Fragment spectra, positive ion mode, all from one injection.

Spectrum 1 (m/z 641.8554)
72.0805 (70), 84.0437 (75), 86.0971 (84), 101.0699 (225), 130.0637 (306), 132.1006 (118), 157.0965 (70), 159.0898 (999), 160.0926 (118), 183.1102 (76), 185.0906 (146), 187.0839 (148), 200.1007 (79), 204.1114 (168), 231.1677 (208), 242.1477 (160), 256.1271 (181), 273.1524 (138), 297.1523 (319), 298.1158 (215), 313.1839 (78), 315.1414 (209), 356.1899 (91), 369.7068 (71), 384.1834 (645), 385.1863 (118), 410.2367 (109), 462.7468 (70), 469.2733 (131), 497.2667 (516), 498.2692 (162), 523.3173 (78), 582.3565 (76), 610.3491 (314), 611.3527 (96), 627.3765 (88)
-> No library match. No formula scored well. Fragments with one fitting formula: 101.0699 C4H9N2O+, 86.0971 C5H12N+, 72.0805 C4H10N+. Observed at 256 s.

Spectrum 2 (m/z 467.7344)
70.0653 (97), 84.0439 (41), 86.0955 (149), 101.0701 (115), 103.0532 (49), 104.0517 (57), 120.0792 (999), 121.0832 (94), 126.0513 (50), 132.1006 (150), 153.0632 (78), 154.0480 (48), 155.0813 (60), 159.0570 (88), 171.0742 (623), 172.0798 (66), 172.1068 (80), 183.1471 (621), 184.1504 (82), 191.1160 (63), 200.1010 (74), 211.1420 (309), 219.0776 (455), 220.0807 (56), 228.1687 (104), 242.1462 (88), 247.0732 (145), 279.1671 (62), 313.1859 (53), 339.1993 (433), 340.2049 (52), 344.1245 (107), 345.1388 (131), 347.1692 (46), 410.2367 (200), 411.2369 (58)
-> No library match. No formula scored well. Fragments with one fitting formula: 101.0701 C4H9N2O+, 86.0955 C5H12N+, 70.0653 C4H8N+. Observed at 257 s.

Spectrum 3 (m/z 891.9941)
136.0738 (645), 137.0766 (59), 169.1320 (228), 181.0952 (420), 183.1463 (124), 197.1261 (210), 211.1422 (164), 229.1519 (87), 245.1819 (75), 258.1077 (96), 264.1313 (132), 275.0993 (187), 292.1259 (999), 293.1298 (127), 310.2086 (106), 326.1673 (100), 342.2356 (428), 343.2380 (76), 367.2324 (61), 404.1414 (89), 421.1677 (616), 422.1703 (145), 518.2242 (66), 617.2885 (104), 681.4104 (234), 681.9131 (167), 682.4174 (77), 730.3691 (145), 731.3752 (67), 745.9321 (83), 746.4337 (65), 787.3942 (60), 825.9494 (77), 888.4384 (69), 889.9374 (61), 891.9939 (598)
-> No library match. No formula scored well. Observed at 259 s.

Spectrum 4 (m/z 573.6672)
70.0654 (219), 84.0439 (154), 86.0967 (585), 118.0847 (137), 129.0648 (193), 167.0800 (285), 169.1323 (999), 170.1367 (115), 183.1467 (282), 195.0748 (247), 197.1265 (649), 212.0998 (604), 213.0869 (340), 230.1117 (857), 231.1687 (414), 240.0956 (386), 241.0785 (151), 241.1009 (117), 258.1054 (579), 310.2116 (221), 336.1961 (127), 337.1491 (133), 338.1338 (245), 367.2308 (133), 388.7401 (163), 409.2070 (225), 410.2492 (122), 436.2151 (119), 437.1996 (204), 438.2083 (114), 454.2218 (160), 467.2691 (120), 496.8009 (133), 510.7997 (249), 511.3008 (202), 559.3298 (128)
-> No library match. No formula scored well. Fragments with one fitting formula: 118.0847 C5H12NO2+, 86.0967 C5H12N+, 84.0439 C4H6NO+, 70.0654 C4H8N+. Observed at 260 s.

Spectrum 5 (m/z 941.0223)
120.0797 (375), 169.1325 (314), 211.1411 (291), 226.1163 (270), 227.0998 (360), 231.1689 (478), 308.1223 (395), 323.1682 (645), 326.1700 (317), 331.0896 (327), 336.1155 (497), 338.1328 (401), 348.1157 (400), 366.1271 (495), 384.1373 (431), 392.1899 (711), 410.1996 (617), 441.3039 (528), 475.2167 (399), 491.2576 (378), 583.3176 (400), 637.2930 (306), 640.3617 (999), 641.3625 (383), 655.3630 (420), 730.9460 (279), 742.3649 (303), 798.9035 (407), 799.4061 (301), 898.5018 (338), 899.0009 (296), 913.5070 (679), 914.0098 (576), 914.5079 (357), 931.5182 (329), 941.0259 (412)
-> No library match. No formula scored well. Mass differences fit HCN to 914.0098. Observed at 260 s.

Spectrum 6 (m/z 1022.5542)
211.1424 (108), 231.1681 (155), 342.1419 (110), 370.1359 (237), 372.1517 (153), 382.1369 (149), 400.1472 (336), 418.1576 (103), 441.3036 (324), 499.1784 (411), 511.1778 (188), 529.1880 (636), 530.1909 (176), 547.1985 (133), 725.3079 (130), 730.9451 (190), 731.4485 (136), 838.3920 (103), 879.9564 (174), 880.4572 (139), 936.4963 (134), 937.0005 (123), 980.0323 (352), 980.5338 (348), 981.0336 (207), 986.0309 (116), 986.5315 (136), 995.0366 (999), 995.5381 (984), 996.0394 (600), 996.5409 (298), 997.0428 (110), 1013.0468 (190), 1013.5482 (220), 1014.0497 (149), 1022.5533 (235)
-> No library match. No formula scored well. Mass differences fit HCN to 995.5381, 2 H2O to 986.5315. Observed at 261 s.

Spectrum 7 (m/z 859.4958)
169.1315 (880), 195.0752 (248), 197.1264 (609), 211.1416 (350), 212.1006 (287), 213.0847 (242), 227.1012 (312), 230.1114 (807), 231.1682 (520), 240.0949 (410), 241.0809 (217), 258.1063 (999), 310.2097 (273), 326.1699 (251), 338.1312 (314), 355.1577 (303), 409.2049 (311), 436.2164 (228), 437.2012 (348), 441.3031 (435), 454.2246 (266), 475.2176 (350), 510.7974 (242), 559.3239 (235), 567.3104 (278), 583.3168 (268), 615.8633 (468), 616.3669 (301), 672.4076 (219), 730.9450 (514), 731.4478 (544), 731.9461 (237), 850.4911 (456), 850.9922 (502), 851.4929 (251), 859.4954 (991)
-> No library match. No formula scored well. Observed at 262 s.

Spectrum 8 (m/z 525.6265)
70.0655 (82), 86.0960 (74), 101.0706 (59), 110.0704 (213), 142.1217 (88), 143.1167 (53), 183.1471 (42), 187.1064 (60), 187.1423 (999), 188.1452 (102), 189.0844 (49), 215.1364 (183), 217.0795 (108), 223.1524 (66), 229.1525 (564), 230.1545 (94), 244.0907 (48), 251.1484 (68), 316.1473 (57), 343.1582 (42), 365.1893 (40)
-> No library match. No formula scored well. Fragments with one fitting formula: 101.0706 C4H9N2O+, 86.0960 C5H12N+, 70.0655 C4H8N+. Observed at 262 s.

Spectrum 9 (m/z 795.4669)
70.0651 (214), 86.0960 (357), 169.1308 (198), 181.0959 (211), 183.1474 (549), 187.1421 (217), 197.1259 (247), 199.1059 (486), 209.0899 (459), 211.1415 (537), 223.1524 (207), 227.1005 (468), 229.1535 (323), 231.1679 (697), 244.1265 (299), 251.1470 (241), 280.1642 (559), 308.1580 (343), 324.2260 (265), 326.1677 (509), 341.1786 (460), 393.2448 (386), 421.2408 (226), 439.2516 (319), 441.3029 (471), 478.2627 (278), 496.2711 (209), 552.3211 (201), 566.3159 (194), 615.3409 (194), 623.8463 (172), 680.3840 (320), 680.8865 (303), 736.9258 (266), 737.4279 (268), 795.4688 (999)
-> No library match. No formula scored well. Fragments with one fitting formula: 86.0960 C5H12N+, 70.0651 C4H8N+. Observed at 262 s.

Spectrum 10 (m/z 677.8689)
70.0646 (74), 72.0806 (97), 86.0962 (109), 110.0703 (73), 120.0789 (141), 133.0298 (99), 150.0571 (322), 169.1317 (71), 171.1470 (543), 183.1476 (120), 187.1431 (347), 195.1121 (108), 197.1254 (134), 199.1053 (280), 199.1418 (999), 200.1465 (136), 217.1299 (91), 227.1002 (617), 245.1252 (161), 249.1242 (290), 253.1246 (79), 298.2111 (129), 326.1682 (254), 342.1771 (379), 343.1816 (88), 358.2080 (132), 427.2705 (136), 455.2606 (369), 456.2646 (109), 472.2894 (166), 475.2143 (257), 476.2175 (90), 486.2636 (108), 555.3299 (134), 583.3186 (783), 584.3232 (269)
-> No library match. No formula scored well. Fragments with one fitting formula: 86.0962 C5H12N+, 72.0806 C4H10N+, 70.0646 C4H8N+. Observed at 263 s.

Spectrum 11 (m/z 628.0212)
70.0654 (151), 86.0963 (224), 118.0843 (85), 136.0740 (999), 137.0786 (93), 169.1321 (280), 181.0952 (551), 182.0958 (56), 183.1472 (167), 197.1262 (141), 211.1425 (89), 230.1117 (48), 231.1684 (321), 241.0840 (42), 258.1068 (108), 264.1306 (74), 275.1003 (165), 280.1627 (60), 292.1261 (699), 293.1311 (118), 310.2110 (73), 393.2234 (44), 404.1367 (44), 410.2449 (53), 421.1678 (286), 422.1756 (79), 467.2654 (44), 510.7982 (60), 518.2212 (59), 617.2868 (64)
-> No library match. No formula scored well. Fragments with one fitting formula: 118.0843 C5H12NO2+, 86.0963 C5H12N+, 70.0654 C4H8N+. Observed at 265 s.

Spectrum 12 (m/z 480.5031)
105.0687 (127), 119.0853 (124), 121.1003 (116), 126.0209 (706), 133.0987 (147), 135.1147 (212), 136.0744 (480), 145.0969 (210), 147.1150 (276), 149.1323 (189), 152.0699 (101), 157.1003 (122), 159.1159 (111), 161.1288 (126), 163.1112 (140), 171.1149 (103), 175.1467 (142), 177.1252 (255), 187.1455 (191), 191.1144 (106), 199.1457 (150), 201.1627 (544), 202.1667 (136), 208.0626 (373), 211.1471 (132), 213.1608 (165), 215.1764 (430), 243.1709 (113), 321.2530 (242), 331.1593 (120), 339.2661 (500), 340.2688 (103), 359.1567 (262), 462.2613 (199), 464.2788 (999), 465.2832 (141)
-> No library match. No formula scored well. Fragments with one fitting formula: 159.1159 C12H15+, 157.1003 C12H13+, 149.1323 C11H17+, 119.0853 C9H11+. Observed at 265 s.

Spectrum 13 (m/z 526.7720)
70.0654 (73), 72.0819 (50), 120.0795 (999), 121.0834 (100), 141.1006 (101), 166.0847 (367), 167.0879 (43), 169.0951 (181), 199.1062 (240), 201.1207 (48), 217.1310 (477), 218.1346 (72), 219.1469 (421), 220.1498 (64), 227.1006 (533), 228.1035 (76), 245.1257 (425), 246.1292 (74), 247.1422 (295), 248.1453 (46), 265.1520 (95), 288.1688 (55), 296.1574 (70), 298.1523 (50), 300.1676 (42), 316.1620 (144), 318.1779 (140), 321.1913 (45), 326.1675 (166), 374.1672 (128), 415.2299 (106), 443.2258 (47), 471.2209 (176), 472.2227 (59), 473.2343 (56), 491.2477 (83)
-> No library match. No formula scored well. Fragments with one fitting formula: 72.0819 C4H10N+, 70.0654 C4H8N+. Observed at 266 s.

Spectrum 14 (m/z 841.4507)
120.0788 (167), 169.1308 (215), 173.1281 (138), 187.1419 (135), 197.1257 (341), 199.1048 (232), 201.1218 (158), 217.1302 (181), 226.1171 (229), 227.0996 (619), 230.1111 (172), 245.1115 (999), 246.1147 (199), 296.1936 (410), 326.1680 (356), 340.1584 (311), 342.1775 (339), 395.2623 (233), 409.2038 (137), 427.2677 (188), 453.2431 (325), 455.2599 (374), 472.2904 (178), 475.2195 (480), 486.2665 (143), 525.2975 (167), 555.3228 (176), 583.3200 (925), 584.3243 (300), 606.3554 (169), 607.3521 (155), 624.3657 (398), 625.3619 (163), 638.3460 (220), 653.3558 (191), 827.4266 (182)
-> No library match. No formula scored well. Observed at 267 s.

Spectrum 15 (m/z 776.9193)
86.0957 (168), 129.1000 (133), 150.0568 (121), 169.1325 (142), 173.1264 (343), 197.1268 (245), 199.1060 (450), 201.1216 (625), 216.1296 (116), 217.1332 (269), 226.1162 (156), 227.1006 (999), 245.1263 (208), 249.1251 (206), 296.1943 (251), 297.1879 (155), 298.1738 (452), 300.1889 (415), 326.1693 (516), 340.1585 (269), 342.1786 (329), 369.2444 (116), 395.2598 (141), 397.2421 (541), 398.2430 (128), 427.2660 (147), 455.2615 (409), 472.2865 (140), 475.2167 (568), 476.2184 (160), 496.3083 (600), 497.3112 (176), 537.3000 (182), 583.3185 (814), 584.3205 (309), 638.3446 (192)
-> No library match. No formula scored well. Fragments with one fitting formula: 86.0957 C5H12N+. Observed at 268 s.

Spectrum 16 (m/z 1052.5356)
120.0794 (85, C8H10N+), 201.1225 (136, C9H17N2O3+), 217.1309 (144), 227.1004 (280), 245.1243 (198), 247.1409 (74), 296.1933 (132), 300.1889 (199), 316.1620 (107), 318.1789 (109), 326.1674 (357), 340.1595 (77), 341.1774 (79), 471.2175 (148), 472.2245 (77), 473.2325 (82), 491.2466 (999), 492.2500 (258), 534.2981 (79), 537.3004 (82), 562.2995 (161), 563.3035 (91), 570.2856 (190), 583.3148 (133), 638.3444 (139), 641.3167 (70), 735.3658 (740), 736.3671 (341), 737.3755 (87), 762.0660 (75), 806.4003 (214), 807.4038 (117), 828.4603 (77), 887.4567 (135), 888.4673 (79), 1052.5370 (485, C55H74N9O12+ (precursor))
-> [M+H]+ of C55H73N9O12; a weak lead is CC(NC(=O)C(NC(=O)C(N)Cc1ccccc1)C(C)C)C(=O)N1CCCC1C(=O)NC(Cc1ccccc1)C(=O)N1CCCC1C(=O)NC(CCC(=O)O)C(=O)NC(C(=O)NC(Cc1ccccc1)C(=O)O)C(C)C or something close to it. Class: Carboxylic acids and derivatives. Observed at 269 s.
Ranked candidates for C55H73N9O12 [M+H]+: CC(NC(=O)C(NC(=O)C(N)Cc1ccccc1)C(C)C)C(=O)N1CCCC1C(=O)NC(Cc1ccccc1)C(=O)N1CCCC1C(=O)NC(CCC(=O)O)C(=O)NC(C(=O)NC(Cc1ccccc1)C(=O)O)C(C)C (64%) | none of these (36%)

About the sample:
Organism or sample type: Mus musculus
Instrument: impact
Preparation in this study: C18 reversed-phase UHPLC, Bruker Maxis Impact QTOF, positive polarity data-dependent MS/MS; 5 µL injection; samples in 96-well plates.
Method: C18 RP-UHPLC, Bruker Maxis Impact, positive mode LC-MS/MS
